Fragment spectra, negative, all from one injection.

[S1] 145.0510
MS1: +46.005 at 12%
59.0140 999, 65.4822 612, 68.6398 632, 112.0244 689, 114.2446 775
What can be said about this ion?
Composition C6H9O4-; not identified further. A better scan would help confirm this. Much of the strong signal is not assigned to this ion. tR 55.2 min. Collision energy 37.

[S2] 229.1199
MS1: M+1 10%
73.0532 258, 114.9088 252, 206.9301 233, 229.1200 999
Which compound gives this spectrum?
Tentative composition C10H17N2O4-. tR 55.2 min. Collision energy 37.

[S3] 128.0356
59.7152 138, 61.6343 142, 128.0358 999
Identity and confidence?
Composition C5H6NO3-; not identified further. A better scan would help confirm this. The spectrum may be mixed. tR 55.1 min. Collision energy 37.

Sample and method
Organism or sample type: Mus musculus
Instrument: Thermo Q Exactive Plus Orbitrap
Time: 60 min after glutamine
Genotype: wild type
Material: primary hepatocytes
Treatment: 5 mM glutamine resupply after glutamine-free medium
Run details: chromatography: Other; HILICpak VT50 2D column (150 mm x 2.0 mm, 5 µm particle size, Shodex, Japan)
Data set: GLS2KO vs WT mouse hepatocytes
